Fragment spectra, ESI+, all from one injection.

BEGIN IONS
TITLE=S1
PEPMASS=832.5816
146.9816 66
184.0725 47
341.3014 8 C21H41O3+
627.5295 13
628.5435 8
649.5157 46
650.5170 16
652.5941 7
773.5108 9 C43H75NaO8P+ loss of C3H9N
832.5801 100 precursor
END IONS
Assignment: Ion formula probably C46H84NNaO8P+. (p = 0.61). Observed at 620 s.

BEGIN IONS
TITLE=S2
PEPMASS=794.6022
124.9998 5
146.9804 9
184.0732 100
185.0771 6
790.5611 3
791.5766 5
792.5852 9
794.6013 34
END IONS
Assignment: Ion formula probably C46H85NO7P+. (p = 0.63). Observed at 623 s.

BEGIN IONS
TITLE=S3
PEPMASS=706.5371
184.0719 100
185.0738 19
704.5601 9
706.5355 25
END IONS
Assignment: Likely formula C38H76NO8P ([M+H]+, ion C38H77NO8P+). (p = 0.91). Observed at 624 s.

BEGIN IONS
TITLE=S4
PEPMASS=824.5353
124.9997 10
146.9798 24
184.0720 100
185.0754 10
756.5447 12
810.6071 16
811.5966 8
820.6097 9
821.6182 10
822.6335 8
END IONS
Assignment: Ion formula probably C45H79NO10P+. (p = 0.52). Observed at 632 s.

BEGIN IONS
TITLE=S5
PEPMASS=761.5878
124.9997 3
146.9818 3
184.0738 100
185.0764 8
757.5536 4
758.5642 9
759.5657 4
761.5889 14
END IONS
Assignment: Probably PC 34:1, C42H82NO8P, as [M+H]+. What was isolated is the M+1 isotope of that ion. (p = 0.79). Observed at 634 s.

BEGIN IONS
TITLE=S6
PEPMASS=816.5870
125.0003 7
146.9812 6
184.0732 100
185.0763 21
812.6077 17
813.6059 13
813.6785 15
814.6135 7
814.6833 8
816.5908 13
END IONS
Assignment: Ion formula probably C46H84NNaO7P+. A better scan would help confirm this. (p = 0.53). Observed at 635 s.

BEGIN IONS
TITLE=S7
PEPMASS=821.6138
146.9808 20
184.0727 100
185.0739 10
573.4824 7
697.4854 7 C38H70N2O7P+ loss of C9H16
756.5496 12
810.5978 22
811.6061 9
817.5941 7
818.5888 12
END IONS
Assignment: A weak lead: SM 42:6;O3, C47H85N2O7P, [M+H]+. A better scan would help confirm this. (p = 0.65). Observed at 636 s.

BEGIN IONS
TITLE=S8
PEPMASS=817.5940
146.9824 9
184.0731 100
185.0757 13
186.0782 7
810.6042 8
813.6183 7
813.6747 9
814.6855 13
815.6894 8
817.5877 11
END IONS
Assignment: Ion formula probably C46H84NNaO7P+. What was isolated is the M+1 isotope of that ion. (p = 0.59). Observed at 639 s.

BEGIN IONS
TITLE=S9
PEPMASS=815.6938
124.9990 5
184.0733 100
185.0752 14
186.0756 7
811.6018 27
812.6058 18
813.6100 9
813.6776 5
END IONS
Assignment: Ion formula probably C47H96N2O6P+. A better scan would help confirm this. (p = 0.73). Observed at 642 s.

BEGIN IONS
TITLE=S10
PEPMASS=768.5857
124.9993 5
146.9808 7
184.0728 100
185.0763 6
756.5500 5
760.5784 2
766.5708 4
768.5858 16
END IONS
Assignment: The ion is C44H83NO7P+. (p = 0.96). Observed at 643 s.

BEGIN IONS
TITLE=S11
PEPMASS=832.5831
146.9818 42
184.0734 64
341.3061 8 C21H41O3+
489.2296 7
628.5361 6
649.5177 33
650.5182 28
734.5699 7
773.5202 6
832.5829 100 precursor
END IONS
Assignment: Ion formula probably C46H84NNaO8P+. (p = 0.61). Observed at 651 s.

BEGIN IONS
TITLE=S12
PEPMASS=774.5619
124.9998 6
146.9804 14
184.0719 100
185.0761 8
756.5551 5 C42H79NO8P+ loss of H2O
760.5832 8
770.5948 8
771.6068 12
772.5873 14
774.5573 5 precursor
END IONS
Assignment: A weak lead: PC 34:2;O, C42H80NO9P, [M+H]+. (p = 0.74). Observed at 655 s.

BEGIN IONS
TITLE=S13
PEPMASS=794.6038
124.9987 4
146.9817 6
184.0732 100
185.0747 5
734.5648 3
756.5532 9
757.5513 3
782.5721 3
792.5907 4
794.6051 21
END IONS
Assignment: Likely formula C46H84NO7P ([M+H]+, ion C46H85NO7P+). Class: Glycerophospholipids. A better scan would help confirm this. (p = 0.79). Observed at 656 s.

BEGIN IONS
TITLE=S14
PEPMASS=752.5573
146.9812 100
184.0723 39
239.2373 18 C16H31O+
361.2700 25 C23H37O3+
362.2736 14
392.2928 15
441.2321 12
551.5031 37 C35H67O4+
573.4838 19
752.5609 35
END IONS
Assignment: Ion formula probably C43H79NO7P+. (p = 0.52). Observed at 656 s.

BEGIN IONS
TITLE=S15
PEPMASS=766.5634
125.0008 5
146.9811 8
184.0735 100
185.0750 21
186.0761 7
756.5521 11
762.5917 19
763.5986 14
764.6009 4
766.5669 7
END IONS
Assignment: Likely formula C40H80NO10P ([M+H]+, ion C40H81NO10P+). A better scan would help confirm this. (p = 0.77). Observed at 660 s.

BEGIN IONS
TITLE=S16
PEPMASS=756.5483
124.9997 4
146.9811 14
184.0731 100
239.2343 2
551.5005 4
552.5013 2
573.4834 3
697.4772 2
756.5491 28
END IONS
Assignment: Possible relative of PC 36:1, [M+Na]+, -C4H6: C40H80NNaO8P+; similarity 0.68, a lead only. Observed at 663 s.

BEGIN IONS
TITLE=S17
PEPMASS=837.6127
146.9798 10
184.0718 100
264.2668 19 C18H34N+
492.4722 7
653.5390 7
833.5626 14
834.5767 14
835.5861 10
835.6567 17
837.6108 23 precursor
END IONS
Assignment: Likely formula C47H82NO8P ([M+NH4]+, ion C47H86N2O8P+). (p = 0.76). Observed at 664 s.

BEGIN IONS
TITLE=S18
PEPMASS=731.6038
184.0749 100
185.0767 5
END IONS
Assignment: The ion is C41H84N2O6P+. Class: Sphingolipids. A better scan would help confirm this. (p = 0.92). Observed at 672 s.

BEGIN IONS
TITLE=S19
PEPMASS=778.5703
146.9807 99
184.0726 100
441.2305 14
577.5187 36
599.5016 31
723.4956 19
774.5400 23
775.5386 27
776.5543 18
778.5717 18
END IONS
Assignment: Ion formula probably C43H82NNaO7P+. A better scan would help confirm this. (p = 0.64). Observed at 675 s.

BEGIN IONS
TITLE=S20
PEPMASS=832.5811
125.0033 13
146.9814 58
184.0727 100
341.3047 10 C21H41O3+
627.5331 7
628.5421 11
649.5213 25
650.5189 18
652.6058 7
832.5826 89 precursor
END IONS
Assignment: Ion formula probably C46H84NNaO8P+. (p = 0.61). Observed at 682 s.

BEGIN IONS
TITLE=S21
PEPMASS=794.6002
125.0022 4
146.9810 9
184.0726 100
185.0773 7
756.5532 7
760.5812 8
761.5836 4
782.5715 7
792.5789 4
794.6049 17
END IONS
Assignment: Likely formula C46H84NO7P ([M+H]+, ion C46H85NO7P+). A better scan would help confirm this. (p = 0.73). Observed at 687 s.

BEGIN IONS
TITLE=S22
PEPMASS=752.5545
146.9805 82
184.0725 100
294.3124 23 C20H40N+
361.2716 86 C23H37O3+
362.2755 28
392.2910 58
484.2739 37
551.5020 43 C35H67O4+
611.5354 30 C41H71O3+ loss of C2H8NO4P
752.5560 94 precursor
END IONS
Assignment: Ion formula probably C43H79NO7P+. A better scan would help confirm this. (p = 0.78). Observed at 688 s.

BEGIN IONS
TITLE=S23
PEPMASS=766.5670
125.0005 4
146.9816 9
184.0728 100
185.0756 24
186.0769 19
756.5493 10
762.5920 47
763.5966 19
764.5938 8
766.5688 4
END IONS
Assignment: Ion formula probably C44H81NO7P+. A better scan would help confirm this. Observed at 691 s.

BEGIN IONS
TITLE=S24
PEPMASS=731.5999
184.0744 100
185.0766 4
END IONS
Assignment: Ion formula probably C41H84N2O6P+. A better scan would help confirm this. (p = 0.89). Observed at 693 s.

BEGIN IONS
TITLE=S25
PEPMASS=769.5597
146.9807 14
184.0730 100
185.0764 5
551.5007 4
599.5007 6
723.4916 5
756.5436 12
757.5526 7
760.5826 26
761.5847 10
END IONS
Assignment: A weak lead: SM 36:1;O2, C41H83N2O6P, [M+K]+. Another ion of the same compound would help confirm this. (p = 0.64). Observed at 694 s.

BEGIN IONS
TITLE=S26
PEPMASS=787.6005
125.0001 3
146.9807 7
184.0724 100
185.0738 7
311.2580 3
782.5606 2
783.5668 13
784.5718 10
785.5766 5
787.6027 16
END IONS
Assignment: Ion formula probably C44H85NO8P+. What was isolated is the M+1 isotope of that ion. (p = 0.85). Observed at 696 s.

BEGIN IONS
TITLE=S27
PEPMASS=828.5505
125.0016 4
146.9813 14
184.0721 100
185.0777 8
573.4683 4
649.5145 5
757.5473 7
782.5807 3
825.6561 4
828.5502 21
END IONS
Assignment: Probably PC 40:9, C48H78NO8P, as [M+H]+. (p = 0.81). Observed at 698 s.

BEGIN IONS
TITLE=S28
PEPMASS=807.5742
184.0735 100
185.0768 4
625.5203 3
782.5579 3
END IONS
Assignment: Probably PC 38:6, C46H80NO8P, as [M+H]+. What was isolated is the M+1 isotope of that ion. (p = 0.72). Observed at 701 s.

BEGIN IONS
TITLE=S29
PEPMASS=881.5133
109.1010 10 C8H13+
135.1166 8 C10H15+
146.9824 13
184.0718 14
265.2564 11
283.0201 35
286.9926 15
601.5198 100
602.5236 49
603.5306 16
END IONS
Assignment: Ion formula probably C45H79NaO13P+. (p = 0.64). Observed at 711 s.

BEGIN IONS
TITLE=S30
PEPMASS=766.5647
146.9826 6
184.0723 100
185.0754 22
186.0768 12
311.2545 7
339.2867 5 C21H39O3+
574.4926 5 C33H69NO4P+ loss of C7H12O6
762.5909 38
763.5928 17
766.5676 5
END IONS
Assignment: Ion formula probably C40H81NO10P+. A better scan would help confirm this. (p = 0.71). Observed at 713 s.

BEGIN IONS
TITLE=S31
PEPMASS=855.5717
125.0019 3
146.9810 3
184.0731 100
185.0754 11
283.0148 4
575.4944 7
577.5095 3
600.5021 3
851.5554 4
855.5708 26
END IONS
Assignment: Probably PC 42:10, C50H80NO8P, as [M+H]+. What was isolated is the M+1 isotope of that ion. (p = 0.84). Observed at 716 s.

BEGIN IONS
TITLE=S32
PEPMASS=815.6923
184.0722 100
185.0756 10
339.2882 25 C21H39O3+
361.2712 16
623.4992 11
624.5028 10
811.5988 6
812.6007 7
813.6779 13
815.6920 6 precursor
END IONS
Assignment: Likely formula C47H95N2O6P ([M+H]+, ion C47H96N2O6P+). A better scan would help confirm this. (p = 0.84). Observed at 716 s.

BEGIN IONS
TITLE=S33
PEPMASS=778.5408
124.9989 10
146.9811 43
184.0735 100
185.0780 8
467.2464 8
577.5161 22 C37H69O4+
599.4966 21
723.4905 9 C41H72O8P+ loss of C3H5N
776.5228 9
778.5375 12 precursor
END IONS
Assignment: A weak lead: PC 36:6, C44H76NO8P, [M+H]+. A better scan would help confirm this. (p = 0.69). Observed at 718 s.

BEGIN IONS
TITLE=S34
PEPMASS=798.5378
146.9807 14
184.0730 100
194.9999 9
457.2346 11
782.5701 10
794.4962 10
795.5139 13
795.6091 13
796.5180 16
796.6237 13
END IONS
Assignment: Probably PC 34:1, C42H82NO8P, as [M+K]+. Another ion of the same compound would help confirm this. (p = 0.80). Observed at 723 s.

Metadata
Sample origin: Homo sapiens
Instrument: maXis
Extract: ethyl acetate:methanol:water 2:2:1
Material: lung tissue
Clinical group: cystic fibrosis
Project: Cystic Fibrosis Human lung tissue
Keywords: cystic fibrosis, human tissue, lung
Repository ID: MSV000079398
